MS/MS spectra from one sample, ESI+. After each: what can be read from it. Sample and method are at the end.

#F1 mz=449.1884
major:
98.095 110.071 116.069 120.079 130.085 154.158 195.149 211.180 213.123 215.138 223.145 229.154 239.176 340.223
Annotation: Fragments with one fitting formula: 154.158 C10H20N+, 116.069 C5H10NO2+, 98.095 C6H12N+. No formula scored well. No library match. tR 5.5 min.

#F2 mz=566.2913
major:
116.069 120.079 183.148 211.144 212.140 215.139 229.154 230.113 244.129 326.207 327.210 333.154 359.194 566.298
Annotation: Fragments with one fitting formula: 116.069 C5H10NO2+. No formula scored well. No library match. tR 5.3 min.

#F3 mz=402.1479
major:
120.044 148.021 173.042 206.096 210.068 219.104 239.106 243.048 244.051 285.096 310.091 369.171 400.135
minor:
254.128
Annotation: Formula candidates: C25H24NO2S+, score 0.13. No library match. tR 11.2 min.

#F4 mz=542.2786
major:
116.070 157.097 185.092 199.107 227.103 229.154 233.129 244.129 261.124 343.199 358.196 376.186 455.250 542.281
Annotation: Fragments with one fitting formula: 116.070 C5H10NO2+. No formula scored well. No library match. tR 4.3 min.

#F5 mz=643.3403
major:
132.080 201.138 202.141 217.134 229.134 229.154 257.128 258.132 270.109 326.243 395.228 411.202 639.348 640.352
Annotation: No formula scored well. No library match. tR 5.7 min.

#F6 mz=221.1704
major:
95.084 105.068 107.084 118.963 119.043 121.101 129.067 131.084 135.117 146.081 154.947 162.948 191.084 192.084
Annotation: No formula scored well. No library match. tR 13.3 min.

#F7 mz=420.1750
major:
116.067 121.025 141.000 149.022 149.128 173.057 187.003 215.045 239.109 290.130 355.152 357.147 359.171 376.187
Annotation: C23H27NNaO5+; most likely C23H27NO5 as [M+Na]+. No structure assigned. Another ion of the same compound would help confirm this. tR 10.9 min.
Peaks: 121.025: C5H6NaO2+; 215.045: C14H8NaO+; 357.147: C22H22NaO3+; 376.187: C22H27NNaO3+

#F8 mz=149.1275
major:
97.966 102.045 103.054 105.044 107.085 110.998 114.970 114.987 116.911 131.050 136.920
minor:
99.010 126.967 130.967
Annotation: No formula scored well. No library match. tR 8.3 min.

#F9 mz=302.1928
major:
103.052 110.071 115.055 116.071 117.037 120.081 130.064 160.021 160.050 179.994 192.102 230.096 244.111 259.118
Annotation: Fragments with one fitting formula: 116.071 C5H10NO2+. No formula scored well. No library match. tR 5.5 min.

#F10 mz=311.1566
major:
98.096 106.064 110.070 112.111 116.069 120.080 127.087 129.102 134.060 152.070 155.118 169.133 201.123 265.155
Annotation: Fragments with one fitting formula: 116.069 C5H10NO2+, 112.111 C7H14N+, 98.096 C6H12N+. Formula candidates: C15H23N2O5+, score 0.16. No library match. tR 3.9 min.

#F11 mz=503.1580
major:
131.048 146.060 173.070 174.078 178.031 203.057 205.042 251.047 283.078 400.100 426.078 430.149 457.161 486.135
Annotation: Probably not a sample metabolite as such: calcium adduct ion, CaC18H34NO11Na+. tR 7.5 min.

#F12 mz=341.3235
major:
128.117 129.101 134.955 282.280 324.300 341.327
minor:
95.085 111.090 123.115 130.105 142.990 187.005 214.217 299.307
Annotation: Formula candidates: C19H41N4O+, score 0.37. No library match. tR 8.9 min.

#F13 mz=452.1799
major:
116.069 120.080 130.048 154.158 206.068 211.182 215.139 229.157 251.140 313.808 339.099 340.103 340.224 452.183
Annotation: Fragments with one fitting formula: 154.158 C10H20N+, 116.069 C5H10NO2+. Formula candidates: C24H26N3O6+, score 0.10. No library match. tR 6.3 min.

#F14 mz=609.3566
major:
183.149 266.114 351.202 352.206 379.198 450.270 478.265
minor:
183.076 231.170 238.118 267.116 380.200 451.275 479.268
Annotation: C29H49N6O8+; most likely C29H48N6O8 as [M+H]+. No structure assigned. tR 5.9 min.
Peaks: 183.149: C10H19N2O+; 231.170: C11H23N2O3+; 379.198: C18H27N4O5+

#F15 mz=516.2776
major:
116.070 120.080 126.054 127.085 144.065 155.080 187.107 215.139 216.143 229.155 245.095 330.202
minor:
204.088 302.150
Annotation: Fragments with one fitting formula: 116.070 C5H10NO2+. No formula scored well. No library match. tR 5.2 min.

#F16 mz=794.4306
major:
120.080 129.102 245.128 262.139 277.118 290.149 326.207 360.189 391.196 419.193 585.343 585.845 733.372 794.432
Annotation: No formula scored well. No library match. tR 6.1 min.

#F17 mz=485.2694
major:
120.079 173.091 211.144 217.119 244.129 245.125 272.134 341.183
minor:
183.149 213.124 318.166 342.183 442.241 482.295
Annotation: Best ion formula, uncertain: C21H37N6O7+. This spectrum alone may not be enough to confirm it. tR 4.3 min.
Peaks: 173.091: C7H13N2O3+; 183.149: C10H19N2O+; 211.144: C11H19N2O2+; 272.134: C10H18N5O4+

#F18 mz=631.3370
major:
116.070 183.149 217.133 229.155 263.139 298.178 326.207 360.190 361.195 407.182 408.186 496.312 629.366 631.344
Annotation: C29H48N6NaO8+; most likely C29H48N6O8 as [M+Na]+. No structure assigned. Another ion of the same compound would help confirm this. tR 6.0 min.
Peaks: 116.070: C5H10NO2+; 183.149: C10H19N2O+; 217.133: C13H17N2O+; 631.344: C29H48N6NaO8+ (precursor)

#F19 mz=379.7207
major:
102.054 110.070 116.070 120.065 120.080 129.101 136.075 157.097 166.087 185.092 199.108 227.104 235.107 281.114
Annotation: Fragments with one fitting formula: 116.070 C5H10NO2+, 102.054 C4H8NO2+. No formula scored well. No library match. tR 3.8 min.

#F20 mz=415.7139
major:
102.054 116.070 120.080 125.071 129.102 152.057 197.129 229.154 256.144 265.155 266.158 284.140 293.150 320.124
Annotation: Fragments with one fitting formula: 116.070 C5H10NO2+, 102.054 C4H8NO2+. No formula scored well. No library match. tR 3.7 min.

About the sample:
Species: Photorhabdus or Xenorhabdus
MS platform: impact
Preparation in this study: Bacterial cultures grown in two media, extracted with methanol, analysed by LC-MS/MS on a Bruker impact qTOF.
Sample: extract: methanol; method: Bruker impact qTOF LC-MS/MS; material: bacterial culture extract
Study: PhotoXeno Thai screen
Tags: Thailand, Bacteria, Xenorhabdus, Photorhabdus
